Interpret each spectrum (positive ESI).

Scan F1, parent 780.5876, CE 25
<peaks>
<ion moz="86.0968" int="12" label="C5H12N+"/>
<ion moz="146.9815" int="26"/>
<ion moz="184.0729" int="100" label="C5H15NO4P+"/>
<ion moz="185.0764" int="3"/>
<ion moz="575.5024" int="9" label="C37H67O4+"/>
<ion moz="597.4843" int="33" label="C32H70O7P+"/>
<ion moz="639.5245" int="3"/>
<ion moz="721.4761" int="20"/>
</peaks>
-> Ion formula probably C45H83NO7P+. The spectrum may be mixed. It comes off at 9.8 min.

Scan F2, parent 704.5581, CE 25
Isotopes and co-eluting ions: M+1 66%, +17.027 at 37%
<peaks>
<ion moz="86.0968" int="3"/>
<ion moz="184.0729" int="100" label="C5H15NO4P+"/>
<ion moz="185.0766" int="3"/>
<ion moz="704.5585" int="3" label="C39H79NO7P+ (precursor)"/>
</peaks>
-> Likely the lipid PC O-31:1 (C39H78NO7P, [M+H]+). (p = 0.88). It comes off at 10.0 min.

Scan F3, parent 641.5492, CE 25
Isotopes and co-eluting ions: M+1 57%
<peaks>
<ion moz="79.0547" int="9" label="C6H7+"/>
<ion moz="81.0703" int="24" label="C6H9+"/>
<ion moz="83.0859" int="13" label="C6H11+"/>
<ion moz="85.1016" int="9" label="C6H13+"/>
<ion moz="91.0546" int="11" label="C7H7+"/>
<ion moz="93.0702" int="15" label="C7H9+"/>
<ion moz="95.0858" int="30" label="C7H11+"/>
<ion moz="97.1014" int="16" label="C7H13+"/>
<ion moz="105.0700" int="11" label="C8H9+"/>
<ion moz="107.0856" int="8" label="C8H11+"/>
<ion moz="109.1013" int="18" label="C8H13+"/>
<ion moz="111.1169" int="8" label="C8H15+"/>
<ion moz="119.0855" int="14" label="C9H11+"/>
<ion moz="121.1012" int="12" label="C9H13+"/>
<ion moz="123.1168" int="9" label="C9H15+"/>
<ion moz="133.1010" int="11" label="C10H13+"/>
<ion moz="135.1167" int="7" label="C10H15+"/>
<ion moz="203.1791" int="12" label="C15H23+"/>
<ion moz="341.3039" int="8"/>
<ion moz="353.3042" int="23" label="C22H41O3+"/>
<ion moz="355.3199" int="60" label="C22H43O3+"/>
<ion moz="641.5488" int="100" label="C42H73O4+ (precursor)"/>
</peaks>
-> Ion formula probably C42H73O4+. It comes off at 9.8 min.

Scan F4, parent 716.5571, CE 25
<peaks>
<ion moz="81.0703" int="6" label="C6H9+"/>
<ion moz="83.0859" int="5" label="C6H11+"/>
<ion moz="86.0968" int="3"/>
<ion moz="95.0858" int="7" label="C7H11+"/>
<ion moz="97.1014" int="5" label="C7H13+"/>
<ion moz="109.1013" int="5" label="C8H13+"/>
<ion moz="111.1170" int="3"/>
<ion moz="121.1012" int="5" label="C9H13+"/>
<ion moz="123.1168" int="3"/>
<ion moz="135.1165" int="5" label="C10H15+"/>
<ion moz="149.1321" int="3"/>
<ion moz="184.0729" int="81" label="C5H15NO4P+"/>
<ion moz="237.2209" int="5" label="C16H29O+"/>
<ion moz="265.2519" int="5" label="C18H33O+"/>
<ion moz="280.2625" int="2"/>
<ion moz="575.5022" int="100" label="C37H67O4+"/>
<ion moz="716.5569" int="4" label="C40H79NO7P+ (precursor)"/>
</peaks>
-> C40H79NO7P+; most likely C40H78NO7P as [M+H]+. No structure assigned. Likely class: Glycerophospholipids. This scan alone may not settle the call. (p = 0.88) The spectrum may be mixed. It comes off at 9.8 min.

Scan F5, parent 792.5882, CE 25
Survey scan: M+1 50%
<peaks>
<ion moz="86.0968" int="4"/>
<ion moz="184.0729" int="100" label="C5H15NO4P+"/>
<ion moz="651.5341" int="3"/>
<ion moz="792.5874" int="4" label="C46H83NO7P+ (precursor)"/>
</peaks>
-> C46H83NO7P+; most likely C46H82NO7P as [M+H]+. No structure assigned. Likely class: Glycerophospholipids. (p = 0.89). It comes off at 9.9 min.

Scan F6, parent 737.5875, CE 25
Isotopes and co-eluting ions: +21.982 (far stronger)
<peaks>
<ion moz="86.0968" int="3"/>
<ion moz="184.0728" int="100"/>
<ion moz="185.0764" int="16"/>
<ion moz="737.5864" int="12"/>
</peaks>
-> A weak lead: PC O-32:0;O, C40H82NO8P, [M+H]+. What was isolated is the M+1 isotope of that ion. (p = 0.77). It comes off at 9.7 min.

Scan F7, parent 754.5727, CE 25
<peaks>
<ion moz="86.0968" int="8" label="C5H12N+"/>
<ion moz="146.9815" int="16"/>
<ion moz="184.0729" int="100" label="C5H15NO4P+"/>
<ion moz="549.4868" int="7" label="C35H65O4+"/>
<ion moz="571.4686" int="22"/>
<ion moz="613.5182" int="8" label="C40H69O4+"/>
<ion moz="695.4611" int="12"/>
</peaks>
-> Ion formula probably C43H81NO7P+. (p = 0.66) The spectrum may be mixed. It comes off at 9.8 min.

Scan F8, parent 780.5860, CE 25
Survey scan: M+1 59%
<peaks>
<ion moz="86.0968" int="5" label="C5H12N+"/>
<ion moz="146.9815" int="4"/>
<ion moz="184.0729" int="100" label="C5H15NO4P+"/>
<ion moz="597.4839" int="5"/>
<ion moz="721.4753" int="3"/>
</peaks>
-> C45H83NO7P+; most likely C45H82NO7P as [M+H]+. No structure assigned. Likely class: Glycerophospholipids. (p = 0.89). It comes off at 10.0 min.

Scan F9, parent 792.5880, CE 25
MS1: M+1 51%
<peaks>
<ion moz="86.0968" int="3"/>
<ion moz="184.0729" int="100" label="C5H15NO4P+"/>
<ion moz="792.5881" int="4" label="C46H83NO7P+ (precursor)"/>
</peaks>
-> Likely the lipid PC O-38:6 (C46H82NO7P, [M+H]+). (p = 0.87). It comes off at 9.8 min.

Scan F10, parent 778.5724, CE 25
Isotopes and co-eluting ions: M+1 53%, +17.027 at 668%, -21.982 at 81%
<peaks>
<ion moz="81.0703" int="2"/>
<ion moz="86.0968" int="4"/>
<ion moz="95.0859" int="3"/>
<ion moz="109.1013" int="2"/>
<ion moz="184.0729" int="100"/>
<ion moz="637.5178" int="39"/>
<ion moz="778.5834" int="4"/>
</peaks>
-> Ion formula probably C43H82NNaO7P+. Another ion of the same compound would help confirm this. (p = 0.86). It comes off at 9.8 min.

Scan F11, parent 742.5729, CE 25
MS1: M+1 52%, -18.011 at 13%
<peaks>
<ion moz="86.0968" int="4"/>
<ion moz="146.9815" int="4"/>
<ion moz="184.0729" int="100" label="C5H15NO4P+"/>
<ion moz="313.2735" int="2"/>
<ion moz="314.2764" int="3"/>
<ion moz="559.4685" int="2"/>
<ion moz="601.5089" int="11" label="C38H67NO4+•"/>
<ion moz="683.4604" int="2"/>
<ion moz="742.5650" int="6"/>
</peaks>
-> C42H81NO7P+; most likely C42H80NO7P as [M+H]+. No structure assigned. Likely class: Glycerophospholipids. (p = 0.80). It comes off at 9.8 min.

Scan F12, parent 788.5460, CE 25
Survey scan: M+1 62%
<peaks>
<ion moz="81.0703" int="5" label="C6H9+"/>
<ion moz="86.0968" int="12" label="C5H12N+"/>
<ion moz="95.0858" int="5" label="C7H11+"/>
<ion moz="109.1013" int="3"/>
<ion moz="120.9660" int="10"/>
<ion moz="121.1012" int="3"/>
<ion moz="146.9815" int="20"/>
<ion moz="164.0079" int="19"/>
<ion moz="184.0729" int="100" label="C5H15NO4P+"/>
<ion moz="185.0765" int="28"/>
<ion moz="186.0775" int="28"/>
<ion moz="187.0807" int="5"/>
<ion moz="219.1741" int="6" label="C15H23O+"/>
<ion moz="220.1771" int="3"/>
<ion moz="279.2681" int="4" label="C19H35O+"/>
<ion moz="339.2886" int="5" label="C21H39O3+"/>
<ion moz="603.5335" int="56" label="C39H71O4+"/>
<ion moz="605.4889" int="16"/>
<ion moz="625.5173" int="5" label="C34H74O7P+"/>
<ion moz="647.4995" int="40" label="C36H72O7P+"/>
<ion moz="729.4818" int="39"/>
<ion moz="745.4755" int="12"/>
</peaks>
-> A weak lead: PS 36:2, C42H78NO10P, [M+H]+. (p = 0.53). It comes off at 9.9 min.

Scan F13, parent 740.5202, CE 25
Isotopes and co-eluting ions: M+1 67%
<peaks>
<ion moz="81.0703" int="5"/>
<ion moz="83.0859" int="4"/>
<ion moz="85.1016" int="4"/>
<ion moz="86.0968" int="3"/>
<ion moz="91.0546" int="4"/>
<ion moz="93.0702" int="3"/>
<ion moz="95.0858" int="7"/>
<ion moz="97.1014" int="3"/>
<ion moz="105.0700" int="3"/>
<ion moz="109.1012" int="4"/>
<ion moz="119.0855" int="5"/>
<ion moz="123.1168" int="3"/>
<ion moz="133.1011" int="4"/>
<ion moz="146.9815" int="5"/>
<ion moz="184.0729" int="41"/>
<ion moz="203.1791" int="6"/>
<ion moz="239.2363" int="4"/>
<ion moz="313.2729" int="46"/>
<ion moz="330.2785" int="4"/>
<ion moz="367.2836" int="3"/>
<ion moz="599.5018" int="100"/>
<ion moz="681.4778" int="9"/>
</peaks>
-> Composition C41H75NO8P+; not identified further. It comes off at 10.0 min.

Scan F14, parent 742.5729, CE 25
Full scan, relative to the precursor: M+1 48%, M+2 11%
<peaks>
<ion moz="86.0968" int="3"/>
<ion moz="184.0729" int="100" label="C5H15NO4P+"/>
<ion moz="742.5729" int="4" label="C42H81NO7P+ (precursor)"/>
</peaks>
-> C42H81NO7P+; most likely C42H80NO7P as [M+H]+. No structure assigned. Likely class: Glycerophospholipids. (p = 0.86). It comes off at 10.0 min.

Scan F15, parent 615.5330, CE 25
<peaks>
<ion moz="79.0547" int="8" label="C6H7+"/>
<ion moz="81.0703" int="18" label="C6H9+"/>
<ion moz="83.0859" int="11" label="C6H11+"/>
<ion moz="85.1015" int="14" label="C6H13+"/>
<ion moz="93.0702" int="19" label="C7H9+"/>
<ion moz="95.0858" int="29" label="C7H11+"/>
<ion moz="97.1014" int="12" label="C7H13+"/>
<ion moz="107.0856" int="13" label="C8H11+"/>
<ion moz="109.1013" int="17" label="C8H13+"/>
<ion moz="111.1168" int="6" label="C8H15+"/>
<ion moz="119.0854" int="4" label="C9H11+"/>
<ion moz="121.1011" int="13" label="C9H13+"/>
<ion moz="123.1167" int="9" label="C9H15+"/>
<ion moz="131.0855" int="4" label="C10H11+"/>
<ion moz="135.1167" int="9" label="C10H15+"/>
<ion moz="191.1790" int="11" label="C14H23+"/>
<ion moz="257.2259" int="8" label="C19H29+"/>
<ion moz="267.2681" int="4" label="C18H35O+"/>
<ion moz="327.2888" int="12" label="C20H39O3+"/>
<ion moz="341.3044" int="99" label="C21H41O3+"/>
<ion moz="395.3152" int="5" label="C24H43O4+"/>
<ion moz="615.5328" int="100" label="C40H71O4+ (precursor)"/>
</peaks>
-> Ion formula probably C40H71O4+. Likely class: Glycerolipids. (p = 0.87). It comes off at 9.8 min.

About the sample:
Sample origin: Homo sapiens
Instrument: ABI Sciex 6600 TripleTOF
Genotype: wild type
Strain: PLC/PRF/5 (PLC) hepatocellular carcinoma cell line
Material: Cultured cells
Sample: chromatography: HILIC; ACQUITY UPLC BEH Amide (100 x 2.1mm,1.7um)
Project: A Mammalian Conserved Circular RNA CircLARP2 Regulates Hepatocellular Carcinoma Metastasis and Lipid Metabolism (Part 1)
